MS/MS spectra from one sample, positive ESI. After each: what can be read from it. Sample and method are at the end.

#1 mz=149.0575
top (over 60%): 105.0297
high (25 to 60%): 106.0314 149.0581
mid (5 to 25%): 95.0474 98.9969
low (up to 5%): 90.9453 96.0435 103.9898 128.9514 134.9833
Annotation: Ion C7H10NaO2+, likely [M+Na]+ of C7H10O2; structure open. This scan alone may not settle the call. Confidence 0.73. It comes off at 1 s.
Peak assignments: 105.0297 C5H6NaO+; 149.0581 C7H10NaO2+ precursor

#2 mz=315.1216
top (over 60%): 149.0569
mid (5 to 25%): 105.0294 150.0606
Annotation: Best ion formula, uncertain: C18H19O5+. This scan alone may not settle the call. Some main peaks are unassigned, so the spectrum may be mixed. It comes off at 8 s.

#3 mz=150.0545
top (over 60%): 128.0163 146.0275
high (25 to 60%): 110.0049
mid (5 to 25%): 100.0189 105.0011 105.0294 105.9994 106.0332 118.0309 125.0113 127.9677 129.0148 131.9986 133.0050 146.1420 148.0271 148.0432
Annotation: Best ion formula, uncertain: C8H8NO2+. This scan alone may not settle the call. Some main peaks are unassigned, so the spectrum may be mixed. It comes off at 11 s.

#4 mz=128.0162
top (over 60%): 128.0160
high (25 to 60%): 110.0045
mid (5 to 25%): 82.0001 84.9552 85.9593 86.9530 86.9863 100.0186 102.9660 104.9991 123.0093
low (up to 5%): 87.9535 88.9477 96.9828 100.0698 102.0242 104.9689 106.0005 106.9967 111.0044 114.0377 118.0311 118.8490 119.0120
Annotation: Tentatively Pyrithione, On1ccccc1=S (C5H5NOS, [M+H]+). It comes off at 12 s.

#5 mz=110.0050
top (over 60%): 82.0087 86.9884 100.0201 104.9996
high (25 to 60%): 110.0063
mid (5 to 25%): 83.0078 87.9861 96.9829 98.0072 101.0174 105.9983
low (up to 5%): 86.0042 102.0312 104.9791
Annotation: Best ion formula, uncertain: C5H4NS+. This ion alone may not settle the call. Some main peaks are unassigned, so the spectrum may be mixed. It comes off at 12 s.

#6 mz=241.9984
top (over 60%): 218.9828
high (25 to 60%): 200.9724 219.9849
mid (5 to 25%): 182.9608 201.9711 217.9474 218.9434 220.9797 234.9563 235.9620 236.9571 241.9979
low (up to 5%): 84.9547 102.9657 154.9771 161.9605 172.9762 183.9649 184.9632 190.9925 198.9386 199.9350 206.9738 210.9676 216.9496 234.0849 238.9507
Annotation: Likely inorganic or metal-containing ion. Confidence 0.80. It comes off at 12 s.

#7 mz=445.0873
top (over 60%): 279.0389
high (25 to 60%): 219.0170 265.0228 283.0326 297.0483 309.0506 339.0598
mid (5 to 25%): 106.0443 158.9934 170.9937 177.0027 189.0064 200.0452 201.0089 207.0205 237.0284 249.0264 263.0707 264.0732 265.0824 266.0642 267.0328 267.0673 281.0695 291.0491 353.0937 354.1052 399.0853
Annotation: Likely metal adduct ion. Confidence 0.86. It comes off at 14 s.

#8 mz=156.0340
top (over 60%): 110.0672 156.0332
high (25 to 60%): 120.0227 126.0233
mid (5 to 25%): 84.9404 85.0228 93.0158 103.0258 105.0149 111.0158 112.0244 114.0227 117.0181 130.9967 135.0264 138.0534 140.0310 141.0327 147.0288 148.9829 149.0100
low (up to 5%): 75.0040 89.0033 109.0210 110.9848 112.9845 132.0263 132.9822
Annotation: Mass differences fit CH2O to 126.0233, C2H2O to 114.0227. It comes off at 15 s.

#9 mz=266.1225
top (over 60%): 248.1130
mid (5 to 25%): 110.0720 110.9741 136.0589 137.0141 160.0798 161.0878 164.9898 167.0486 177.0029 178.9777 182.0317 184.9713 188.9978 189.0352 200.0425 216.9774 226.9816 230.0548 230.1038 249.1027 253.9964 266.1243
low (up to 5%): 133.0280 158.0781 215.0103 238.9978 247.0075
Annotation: Ion C10H20NO7+, likely [M+H]+ of C10H19NO7; structure open. This scan alone may not settle the call. Confidence 0.70. It comes off at 16 s.
Peak assignments: 133.0280 C8H5O2+; 136.0589 C4H10NO4+; 248.1130 C10H18NO6+; 266.1243 C10H20NO7+ precursor

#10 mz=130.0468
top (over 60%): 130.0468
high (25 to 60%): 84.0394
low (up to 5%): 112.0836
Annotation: The ion is C3H9NNaO3+. This scan alone may not settle the call. It comes off at 20 s.

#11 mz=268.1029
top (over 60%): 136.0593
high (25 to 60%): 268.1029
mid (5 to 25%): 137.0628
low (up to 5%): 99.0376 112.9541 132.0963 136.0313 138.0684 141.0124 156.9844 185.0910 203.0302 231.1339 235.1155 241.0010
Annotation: Ion C10H14N5O4+, likely [M+H]+ of C10H13N5O4; structure open. This scan alone may not settle the call. Confidence 0.87. It comes off at 24 s.
Peak assignments: 136.0593 C4H10NO4+; 268.1029 C10H14N5O4+ precursor
Candidates for C10H13N5O4 [M+H]+, with the chance of each: 18% Adenosine, Nc1ncnc2c1ncn2C1OC(CO)C(O)C1O; 7% 2-(6-aminopurin-9-yl)-5-methoxyoxolane-3,4-diol, COC1OC(n2cnc3c(N)ncnc32)C(O)C1O; 3% 2-(hydroxymethyl)-5-(2-imino-1H-purin-9-yl)oxolane-3,4-diol, N=c1nc2c(c[nH]1)ncn2C1OC(CO)C(O)C1O; 72% none of these

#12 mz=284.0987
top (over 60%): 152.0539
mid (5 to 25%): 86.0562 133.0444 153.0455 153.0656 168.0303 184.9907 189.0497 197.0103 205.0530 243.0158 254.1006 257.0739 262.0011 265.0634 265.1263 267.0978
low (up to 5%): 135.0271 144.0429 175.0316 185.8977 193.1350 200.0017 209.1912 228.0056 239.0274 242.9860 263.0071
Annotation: Ion C10H14N5O5+, likely [M+H]+ of C10H13N5O5; structure open. Confidence 0.80. It comes off at 26 s.
Peak assignments: 152.0539 C4H10NO5+; 153.0656 C7H9N2O2+; 189.0497 C6H9N2O5+

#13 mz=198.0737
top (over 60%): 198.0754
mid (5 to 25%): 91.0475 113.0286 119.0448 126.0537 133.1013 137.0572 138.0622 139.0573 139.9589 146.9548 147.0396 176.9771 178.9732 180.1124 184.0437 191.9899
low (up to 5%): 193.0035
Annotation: Best ion formula, uncertain: C9H12NO4+. This scan alone may not settle the call. It comes off at 29 s.

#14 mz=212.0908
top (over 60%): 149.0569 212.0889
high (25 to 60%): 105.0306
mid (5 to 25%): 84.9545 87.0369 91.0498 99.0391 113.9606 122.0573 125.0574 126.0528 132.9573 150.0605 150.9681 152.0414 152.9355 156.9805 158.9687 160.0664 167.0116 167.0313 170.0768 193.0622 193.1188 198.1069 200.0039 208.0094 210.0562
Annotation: Best ion formula, uncertain: C10H14NO4+. This scan alone may not settle the call. Some main peaks are unassigned, so the spectrum may be mixed. It comes off at 32 s.

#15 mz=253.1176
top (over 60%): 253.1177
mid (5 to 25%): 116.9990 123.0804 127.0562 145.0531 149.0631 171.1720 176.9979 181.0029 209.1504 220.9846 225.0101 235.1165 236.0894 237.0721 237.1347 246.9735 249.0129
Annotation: Best ion formula, uncertain: C12H17N2O4+. This scan alone may not settle the call. It comes off at 49 s.

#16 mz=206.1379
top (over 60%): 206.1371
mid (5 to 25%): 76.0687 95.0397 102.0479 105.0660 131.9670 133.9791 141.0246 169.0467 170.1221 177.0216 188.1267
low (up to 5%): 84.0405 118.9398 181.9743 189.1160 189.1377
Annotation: The ion is C9H20NO4+. This scan alone may not settle the call. It comes off at 55 s.

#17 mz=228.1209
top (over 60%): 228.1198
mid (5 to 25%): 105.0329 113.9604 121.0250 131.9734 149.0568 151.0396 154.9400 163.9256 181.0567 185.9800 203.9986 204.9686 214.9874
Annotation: Best ion formula, uncertain: C11H18NO4+. This scan alone may not settle the call. It comes off at 57 s.

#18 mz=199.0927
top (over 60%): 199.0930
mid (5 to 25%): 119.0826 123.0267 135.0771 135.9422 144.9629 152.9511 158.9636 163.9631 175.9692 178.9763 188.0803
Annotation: Best ion formula, uncertain: C8H16NaO4+. This ion alone may not settle the call. It comes off at 65 s.

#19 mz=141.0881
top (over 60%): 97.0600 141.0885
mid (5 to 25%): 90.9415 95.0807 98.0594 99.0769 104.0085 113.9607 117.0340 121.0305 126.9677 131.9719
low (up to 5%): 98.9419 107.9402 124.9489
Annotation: Best ion formula, uncertain: C6H14NaO2+. This scan alone may not settle the call. It comes off at 67 s.

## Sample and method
Organism: Homo sapiens
MS platform: maXis
Clinical group: healthy
Material: skin
Study: DrugMetabolism
Keywords: fecal, urine, skin, healthy subjects, drug metabolism
Accession: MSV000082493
